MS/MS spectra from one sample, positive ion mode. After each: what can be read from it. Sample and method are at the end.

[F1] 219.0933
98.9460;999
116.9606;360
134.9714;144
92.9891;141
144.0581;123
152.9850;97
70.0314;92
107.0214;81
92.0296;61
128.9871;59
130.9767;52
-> Likely inorganic or metal-containing ion. RT = 1.8 min

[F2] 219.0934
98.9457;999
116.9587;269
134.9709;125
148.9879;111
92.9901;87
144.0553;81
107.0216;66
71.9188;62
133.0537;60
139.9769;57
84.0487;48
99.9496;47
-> Likely inorganic or metal-containing ion. RT = 1.8 min

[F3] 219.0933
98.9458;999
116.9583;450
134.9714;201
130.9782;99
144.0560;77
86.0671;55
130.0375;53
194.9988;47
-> Likely inorganic or metal-containing ion. RT = 1.9 min

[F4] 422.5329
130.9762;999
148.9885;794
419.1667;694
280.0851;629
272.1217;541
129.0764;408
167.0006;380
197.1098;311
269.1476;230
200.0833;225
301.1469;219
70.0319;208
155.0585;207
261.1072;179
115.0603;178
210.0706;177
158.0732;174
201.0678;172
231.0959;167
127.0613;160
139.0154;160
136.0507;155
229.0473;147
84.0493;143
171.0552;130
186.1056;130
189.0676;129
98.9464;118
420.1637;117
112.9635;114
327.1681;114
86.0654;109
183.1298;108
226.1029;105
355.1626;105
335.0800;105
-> Likely inorganic or metal-containing ion. A better scan would help confirm this. RT = 1.9 min

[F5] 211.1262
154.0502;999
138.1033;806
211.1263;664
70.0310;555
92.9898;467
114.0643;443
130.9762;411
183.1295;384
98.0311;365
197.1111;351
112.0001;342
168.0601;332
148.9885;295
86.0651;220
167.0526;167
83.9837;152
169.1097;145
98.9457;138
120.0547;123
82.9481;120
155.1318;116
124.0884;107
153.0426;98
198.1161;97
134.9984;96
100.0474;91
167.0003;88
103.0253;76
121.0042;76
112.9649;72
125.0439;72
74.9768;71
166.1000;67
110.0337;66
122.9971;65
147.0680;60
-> Formula: undetermined. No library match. RT = 1.9 min

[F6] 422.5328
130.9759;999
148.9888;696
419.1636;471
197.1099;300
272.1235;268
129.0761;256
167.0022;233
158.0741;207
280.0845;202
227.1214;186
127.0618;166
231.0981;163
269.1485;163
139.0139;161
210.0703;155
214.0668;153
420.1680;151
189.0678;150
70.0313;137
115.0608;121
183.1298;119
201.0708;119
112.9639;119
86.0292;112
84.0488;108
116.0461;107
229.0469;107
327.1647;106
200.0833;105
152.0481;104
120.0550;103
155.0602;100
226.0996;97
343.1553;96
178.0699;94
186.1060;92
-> Likely inorganic or metal-containing ion. A better scan would help confirm this. RT = 1.9 min

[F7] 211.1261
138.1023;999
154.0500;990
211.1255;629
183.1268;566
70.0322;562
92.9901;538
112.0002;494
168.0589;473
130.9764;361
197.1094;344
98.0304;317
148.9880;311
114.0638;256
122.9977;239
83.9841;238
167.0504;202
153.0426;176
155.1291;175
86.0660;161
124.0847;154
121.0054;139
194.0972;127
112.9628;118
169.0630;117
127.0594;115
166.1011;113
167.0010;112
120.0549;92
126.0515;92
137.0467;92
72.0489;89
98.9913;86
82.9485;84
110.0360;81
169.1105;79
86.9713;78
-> Formula: undetermined. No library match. RT = 2.0 min

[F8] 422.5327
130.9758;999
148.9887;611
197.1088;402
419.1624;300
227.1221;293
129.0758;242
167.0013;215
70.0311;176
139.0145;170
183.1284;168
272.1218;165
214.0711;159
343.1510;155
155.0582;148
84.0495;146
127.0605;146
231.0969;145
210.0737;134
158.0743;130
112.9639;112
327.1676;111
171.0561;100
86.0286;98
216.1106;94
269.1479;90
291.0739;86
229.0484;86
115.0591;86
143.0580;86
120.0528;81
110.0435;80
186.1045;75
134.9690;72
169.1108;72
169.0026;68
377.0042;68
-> Likely inorganic or metal-containing ion. A better scan would help confirm this. RT = 2.0 min

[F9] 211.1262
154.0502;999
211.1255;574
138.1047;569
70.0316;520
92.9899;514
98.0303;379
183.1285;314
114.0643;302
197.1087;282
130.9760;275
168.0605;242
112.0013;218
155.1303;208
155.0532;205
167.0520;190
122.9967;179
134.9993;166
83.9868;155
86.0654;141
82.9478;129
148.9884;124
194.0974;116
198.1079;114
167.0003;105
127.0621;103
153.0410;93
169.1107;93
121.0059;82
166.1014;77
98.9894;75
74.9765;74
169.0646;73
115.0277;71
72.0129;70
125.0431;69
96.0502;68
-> Formula: undetermined. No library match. RT = 2.0 min

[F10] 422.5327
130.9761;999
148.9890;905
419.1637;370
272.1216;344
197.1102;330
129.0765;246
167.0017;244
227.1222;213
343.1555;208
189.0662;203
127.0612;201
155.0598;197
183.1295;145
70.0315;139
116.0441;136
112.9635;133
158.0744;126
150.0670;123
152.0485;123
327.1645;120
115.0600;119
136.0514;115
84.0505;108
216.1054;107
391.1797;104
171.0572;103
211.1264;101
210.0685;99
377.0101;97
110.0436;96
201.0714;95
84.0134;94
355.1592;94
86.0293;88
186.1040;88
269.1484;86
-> Likely inorganic or metal-containing ion. A better scan would help confirm this. RT = 2.0 min

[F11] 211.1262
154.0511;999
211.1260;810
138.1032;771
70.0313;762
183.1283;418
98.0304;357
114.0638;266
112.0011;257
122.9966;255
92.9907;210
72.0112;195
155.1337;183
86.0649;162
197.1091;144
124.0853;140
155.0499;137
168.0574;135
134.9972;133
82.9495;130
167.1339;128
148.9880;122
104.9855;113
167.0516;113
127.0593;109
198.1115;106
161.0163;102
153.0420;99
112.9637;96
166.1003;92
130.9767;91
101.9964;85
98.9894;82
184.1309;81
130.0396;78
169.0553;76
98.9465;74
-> Formula: undetermined. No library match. RT = 2.0 min

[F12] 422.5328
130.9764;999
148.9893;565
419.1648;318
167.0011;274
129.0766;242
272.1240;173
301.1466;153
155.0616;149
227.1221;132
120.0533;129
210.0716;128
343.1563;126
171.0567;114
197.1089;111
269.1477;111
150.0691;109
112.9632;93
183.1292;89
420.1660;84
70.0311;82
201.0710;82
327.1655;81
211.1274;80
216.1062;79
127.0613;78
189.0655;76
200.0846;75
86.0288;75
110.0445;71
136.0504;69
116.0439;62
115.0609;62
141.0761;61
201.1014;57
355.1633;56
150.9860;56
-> Likely inorganic or metal-containing ion. A better scan would help confirm this. RT = 2.0 min

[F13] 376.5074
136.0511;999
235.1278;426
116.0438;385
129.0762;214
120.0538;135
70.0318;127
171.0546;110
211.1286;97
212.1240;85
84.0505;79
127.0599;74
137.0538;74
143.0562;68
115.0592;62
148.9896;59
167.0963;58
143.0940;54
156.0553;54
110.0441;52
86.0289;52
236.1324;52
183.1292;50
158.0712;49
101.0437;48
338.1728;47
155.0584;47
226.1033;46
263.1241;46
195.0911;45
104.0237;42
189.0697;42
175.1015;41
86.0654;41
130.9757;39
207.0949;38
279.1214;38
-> Likely inorganic or metal-containing ion. A better scan would help confirm this. RT = 2.0 min

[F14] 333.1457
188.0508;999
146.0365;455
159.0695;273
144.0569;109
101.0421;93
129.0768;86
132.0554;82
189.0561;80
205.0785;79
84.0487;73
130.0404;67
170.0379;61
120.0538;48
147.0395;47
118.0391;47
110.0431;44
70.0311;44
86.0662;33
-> By mass alone: 132.0554 C7H6N3+, 130.0404 C7H4N3+. Formula: undetermined. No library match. RT = 2.2 min

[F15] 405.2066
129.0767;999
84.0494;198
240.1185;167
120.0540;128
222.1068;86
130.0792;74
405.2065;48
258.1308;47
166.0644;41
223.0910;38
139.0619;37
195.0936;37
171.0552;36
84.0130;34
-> Reads as magnesium adduct ion (MgC14H34N2O8Na+). RT = 2.2 min

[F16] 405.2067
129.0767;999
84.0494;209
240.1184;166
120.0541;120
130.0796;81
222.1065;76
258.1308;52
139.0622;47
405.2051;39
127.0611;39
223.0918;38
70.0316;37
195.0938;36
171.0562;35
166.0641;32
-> Reads as magnesium adduct ion (MgC14H34N2O8Na+). RT = 2.3 min

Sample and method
Source: Staphylococcus sp.
MS platform: impact HD
Study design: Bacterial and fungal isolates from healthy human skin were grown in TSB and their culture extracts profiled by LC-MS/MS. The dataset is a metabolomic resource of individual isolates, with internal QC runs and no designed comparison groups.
Run details: setting: human skin isolate; extract: SPE HLB, 100% MeOH elution; medium: TSB; material: culture extract of skin isolate
Data set: Human Skin Microbiome Isolates
Keywords: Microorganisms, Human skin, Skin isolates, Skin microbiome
